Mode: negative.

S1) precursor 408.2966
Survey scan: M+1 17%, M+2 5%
63.978:87 152.995:132 166.895:137 194.103:441[C7H16NO5-] 223.772:105 247.206:113[C17H27O-] 252.781:117 318.265:999[C17H36NO4- loss of C3H6O3] 362.291:817[C19H40NO5- loss of CH2O2] 385.232:106
ID: Tentative composition C20H42NO7-. This scan alone may not settle the call. tR 11.9 min. Collision energy 30.

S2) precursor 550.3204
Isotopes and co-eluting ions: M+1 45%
63.035:33 73.025:34 120.012:999[C3H6NO2S-] 173.982:39 300.811:46 429.302:172 465.177:40 550.319:370[precursor]
ID: Likely formula C30H49NO6S ([M-H]-, ion C30H48NO6S-). This scan alone may not settle the call. tR 11.9 min. Collision energy 30.

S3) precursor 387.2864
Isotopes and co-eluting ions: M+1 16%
61.989:31 75.009:76[C2H3O3-] 102.056:999[C4H8NO2-] 103.004:40[C3H3O4-] 283.276:103 341.280:114[C19H37N2O3- loss of CH2O2] 343.295:200[C19H39N2O3- loss of CO2] 356.852:33 387.288:140[precursor]
ID: Tentative composition C20H39N2O5-. tR 12.0 min. Collision energy 30.

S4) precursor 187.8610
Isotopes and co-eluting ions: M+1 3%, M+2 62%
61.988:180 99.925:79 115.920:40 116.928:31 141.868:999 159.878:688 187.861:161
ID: Likely inorganic or metal-containing ion. tR 12.0 min. Collision energy 30.

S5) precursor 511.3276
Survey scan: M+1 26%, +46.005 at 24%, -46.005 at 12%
61.988:407 90.982:68 96.960:350 167.059:62 225.024:64 257.191:57[C18H25O-] 377.269:220[C23H37O4-] 389.270:360[C24H37O4-] 407.280:999[C24H39O5-] 408.288:71 511.327:431[precursor]
ID: Tentative composition C28H47O8-. This scan alone may not settle the call. tR 12.0 min. Collision energy 30.

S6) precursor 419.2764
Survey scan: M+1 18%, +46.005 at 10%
61.988:999 120.081:41[C8H10N-] 290.159:35
ID: Tentative composition C20H39N2O7-. tR 12.0 min. Collision energy 30.

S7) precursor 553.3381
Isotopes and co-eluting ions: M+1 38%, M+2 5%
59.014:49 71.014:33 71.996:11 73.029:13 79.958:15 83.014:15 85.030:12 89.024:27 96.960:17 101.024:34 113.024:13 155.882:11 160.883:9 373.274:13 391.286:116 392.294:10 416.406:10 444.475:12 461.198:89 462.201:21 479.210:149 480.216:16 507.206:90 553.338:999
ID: Composition C30H49O9-; not identified further. This scan alone may not settle the call. tR 12.0 min. Collision energy 30.

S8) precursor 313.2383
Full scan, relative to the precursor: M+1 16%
87.889:34 295.227:139[C18H31O3- loss of H2O] 313.238:999[precursor]
ID: Composition C18H33O4-; not identified further. This scan alone may not settle the call. tR 12.0 min. Collision energy 30.

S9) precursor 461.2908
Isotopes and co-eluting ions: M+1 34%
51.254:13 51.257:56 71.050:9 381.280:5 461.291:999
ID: Tentative composition C27H41O6-. tR 12.0 min. Collision energy 30.

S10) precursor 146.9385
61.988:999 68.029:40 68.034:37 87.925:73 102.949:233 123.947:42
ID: Likely inorganic or metal-containing ion. This scan alone may not settle the call. The spectrum may be mixed. tR 12.0 min. Collision energy 30.

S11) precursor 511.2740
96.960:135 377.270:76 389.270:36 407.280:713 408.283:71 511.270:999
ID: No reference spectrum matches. Tentative formulas, best first: C27H43O7S- 0.59. Top candidate: [M-H]- of C27H44O7S. Assuming C27H43O7S-: assigned ions: 407.280 C24H39O5-, 389.270 C24H37O4-, 377.270 C23H37O4-, 96.960 HO4S-. The spectrum may be mixed. tR 12.0 min. Collision energy 30.

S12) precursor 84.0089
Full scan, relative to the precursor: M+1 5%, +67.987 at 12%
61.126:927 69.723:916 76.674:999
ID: Tentative composition C3H2NO2-. This scan alone may not settle the call. Much of the strong signal is not assigned to this ion. tR 12.0 min. Collision energy 30.

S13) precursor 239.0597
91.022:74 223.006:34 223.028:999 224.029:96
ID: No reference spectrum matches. Tentative formulas, best first: C8H15O6S- 0.75. Top candidate: [M-H]- of C8H16O6S. Assuming C8H15O6S-: main product ions: 223.028 C7H11O6S-, 91.022 C3H7OS-. tR 12.1 min. Collision energy 30.

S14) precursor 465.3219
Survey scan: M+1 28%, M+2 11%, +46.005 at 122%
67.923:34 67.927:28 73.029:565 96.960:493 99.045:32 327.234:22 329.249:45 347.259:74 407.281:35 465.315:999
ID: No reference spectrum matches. No confident formula. tR 12.1 min. Collision energy 30.

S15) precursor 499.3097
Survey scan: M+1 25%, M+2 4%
61.988:98 68.948:28 96.960:256[HO4S-] 192.906:9 196.037:8 499.310:999[precursor]
ID: Composition C27H47O6S-; not identified further. This scan alone may not settle the call. tR 12.1 min. Collision energy 30.

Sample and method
Mass spectrometer: Thermo Scientific Q Exactive Plus
